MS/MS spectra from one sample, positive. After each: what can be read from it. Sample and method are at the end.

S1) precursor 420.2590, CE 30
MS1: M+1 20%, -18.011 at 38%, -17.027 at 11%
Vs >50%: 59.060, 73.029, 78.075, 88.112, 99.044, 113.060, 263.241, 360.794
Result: Tentative composition C20H38NO8+. This scan alone may not settle the call. Estimated probability 0.87. Observed at 27.8 min.
Peaks: 113.060 C6H9O2+; 99.044 C5H7O2+; 73.029 C3H5O2+

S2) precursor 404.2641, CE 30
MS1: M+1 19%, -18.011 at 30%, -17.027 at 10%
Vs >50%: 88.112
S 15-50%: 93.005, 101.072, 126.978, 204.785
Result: Tentative composition C20H38NO7+. This scan alone may not settle the call. Estimated probability 0.88. Observed at 27.8 min.
Peaks: 88.112 C5H14N+

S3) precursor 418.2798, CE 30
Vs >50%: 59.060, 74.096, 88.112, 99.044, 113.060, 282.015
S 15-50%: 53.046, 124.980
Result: Tentative composition C21H40NO7+. This scan alone may not settle the call. Estimated probability 0.88. The spectrum may be mixed. Observed at 27.8 min.
Peaks: 113.060 C6H9O2+; 99.044 C5H7O2+; 88.112 C5H14N+; 74.096 C4H12N+

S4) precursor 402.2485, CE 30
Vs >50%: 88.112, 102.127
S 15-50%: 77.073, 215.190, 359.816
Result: Tentative composition C20H36NO7+. This scan alone may not settle the call. Estimated probability 0.71. The spectrum may be mixed. Observed at 27.8 min.
Peaks: 102.127 C6H16N+; 88.112 C5H14N+

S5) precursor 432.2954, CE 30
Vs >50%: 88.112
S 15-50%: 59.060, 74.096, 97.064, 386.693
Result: Tentative composition C22H42NO7+. This scan alone may not settle the call. Estimated probability 0.90. The spectrum may be mixed. Observed at 27.8 min.
Peaks: 97.064 C6H9O+; 88.112 C5H14N+; 74.096 C4H12N+

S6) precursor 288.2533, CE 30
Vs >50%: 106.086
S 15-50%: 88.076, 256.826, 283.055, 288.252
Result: Tentatively Lauryl diethanolamide, CCCCCCCCCCCC(=O)N(CCO)CCO or a related isomer (C16H33NO3, [M+H]+). Estimated probability 0.64. The spectrum may be mixed. Observed at 27.8 min.
Structure candidates for C16H33NO3 [M+H]+, most likely first: 32% Lauryl diethanolamide, CCCCCCCCCCCC(=O)N(CCO)CCO; 68% other
Peaks: 288.252 C16H34NO3+ (precursor); 106.086 C4H12NO2+; 88.076 C4H10NO+

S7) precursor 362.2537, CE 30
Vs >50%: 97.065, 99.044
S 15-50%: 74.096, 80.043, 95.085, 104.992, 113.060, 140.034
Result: Tentative composition C18H36NO6+. Estimated probability 0.81. The spectrum may be mixed. Observed at 27.8 min.
Peaks: 140.034 C6H6NO3+; 113.060 C6H9O2+; 99.044 C5H7O2+; 97.065 C6H9O+; 95.085 C7H11+; 74.096 C4H12N+

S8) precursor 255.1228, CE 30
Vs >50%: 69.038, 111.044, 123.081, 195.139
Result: Tentative composition C13H19O5+. This scan alone may not settle the call. Estimated probability 0.83. The spectrum may be mixed. Observed at 27.8 min.
Structure candidates for C13H18O5 [M+H]+, most likely first: 30% CC(=O)C(CC(=O)O)C1=C(O)CC(C)(C)CC1=O; 3% 3-(4,4-dimethyl-2,6-dioxocyclohexyl)-4-oxopentanoic acid, CC(=O)C(CC(=O)O)C1C(=O)CC(C)(C)CC1=O; 67% other
Peaks: 123.081 C8H11O+; 111.044 C6H7O2+

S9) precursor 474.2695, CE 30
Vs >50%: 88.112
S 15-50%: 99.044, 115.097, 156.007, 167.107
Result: By mass alone: 115.097 C4H11N4+, 99.044 C5H7O2+, 88.112 C5H14N+. No confident formula. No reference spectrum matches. The spectrum may be mixed. Observed at 27.8 min.

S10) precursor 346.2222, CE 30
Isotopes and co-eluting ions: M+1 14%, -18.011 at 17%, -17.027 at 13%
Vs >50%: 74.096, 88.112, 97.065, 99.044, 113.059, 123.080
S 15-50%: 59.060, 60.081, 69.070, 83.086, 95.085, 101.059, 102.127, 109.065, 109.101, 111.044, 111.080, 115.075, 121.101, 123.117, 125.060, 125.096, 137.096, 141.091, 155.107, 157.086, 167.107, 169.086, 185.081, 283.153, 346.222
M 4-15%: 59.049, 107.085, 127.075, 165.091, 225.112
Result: Tentative composition C17H32NO6+. This scan alone may not settle the call. Estimated probability 0.89. Observed at 27.8 min.
Peaks: 346.222 C17H32NO6+ (precursor); 283.153 C15H23O5+ loss of C2H9NO; 185.081 C9H13O4+; 169.086 C9H13O3+; 167.107 C10H15O2+; 165.091 C10H13O2+; 157.086 C8H13O3+; 155.107 C9H15O2+; 141.091 C8H13O2+; 137.096 C9H13O+; 127.075 C7H11O2+; 125.096 C8H13O+; 125.060 C7H9O2+; 123.117 C9H15+; 123.080 C8H11O+; 121.101 C9H13+; 115.075 C6H11O2+; 113.059 C6H9O2+; 111.080 C7H11O+; 111.044 C6H7O2+; 109.101 C8H13+; 109.065 C7H9O+; 107.085 C8H11+; 102.127 C6H16N+; 101.059 C5H9O2+; 99.044 C5H7O2+; 97.065 C6H9O+; 95.085 C7H11+; 88.112 C5H14N+; 83.086 C6H11+; 74.096 C4H12N+; 69.070 C5H9+; 60.081 C3H10N+; 59.049 C3H7O+

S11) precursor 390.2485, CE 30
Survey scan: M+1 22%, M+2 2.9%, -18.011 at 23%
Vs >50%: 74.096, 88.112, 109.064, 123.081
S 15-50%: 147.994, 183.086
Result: Tentative composition C19H36NO7+. This scan alone may not settle the call. Estimated probability 0.77. Observed at 27.9 min.
Peaks: 183.086 C6H15O6+; 123.081 C8H11O+; 109.064 C7H9O+; 88.112 C5H14N+; 74.096 C4H12N+

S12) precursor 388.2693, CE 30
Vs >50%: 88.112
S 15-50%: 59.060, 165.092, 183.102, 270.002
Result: Tentative composition C20H38NO6+. This scan alone may not settle the call. Estimated probability 0.88. The spectrum may be mixed. Observed at 27.9 min.
Peaks: 88.112 C5H14N+

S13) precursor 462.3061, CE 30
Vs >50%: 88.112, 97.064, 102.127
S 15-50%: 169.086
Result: Tentative composition C23H44NO8+. This ion alone may not settle the call. Estimated probability 0.67. The spectrum may be mixed. Observed at 27.9 min.
Peaks: 169.086 C9H13O3+; 102.127 C6H16N+; 97.064 C6H9O+; 88.112 C5H14N+

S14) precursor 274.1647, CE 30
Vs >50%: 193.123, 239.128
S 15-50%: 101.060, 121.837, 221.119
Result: Tentative composition C13H24NO5+. The spectrum may be mixed. Observed at 27.9 min.

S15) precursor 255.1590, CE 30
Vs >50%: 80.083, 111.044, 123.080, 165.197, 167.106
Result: Tentative composition C14H23O4+. This scan alone may not settle the call. Estimated probability 0.83. The spectrum may be mixed. Observed at 27.9 min.
Peaks: 167.106 C10H15O2+ loss of C4H8O2; 123.080 C8H11O+; 111.044 C6H7O2+

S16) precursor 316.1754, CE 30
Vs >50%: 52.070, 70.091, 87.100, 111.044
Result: Tentative composition C15H26NO6+. This scan alone may not settle the call. Much of the strong signal is not assigned to this ion. The spectrum may be mixed. Observed at 27.9 min.

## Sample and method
Organism or sample type: Caenorhabditis elegans
Instrument: Thermo Orbitrap ID-X Tribrid
Study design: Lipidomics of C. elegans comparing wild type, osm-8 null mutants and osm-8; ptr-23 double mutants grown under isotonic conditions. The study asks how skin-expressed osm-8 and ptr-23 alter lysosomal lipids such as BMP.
This injection: time: day 1 adult; material: whole worms (day 1 adults); genotype: osm-8(dr170) mutant; method: positive mode lipidomics, C18; medium: NGM plates with OP50, 51 mM NaCl
Data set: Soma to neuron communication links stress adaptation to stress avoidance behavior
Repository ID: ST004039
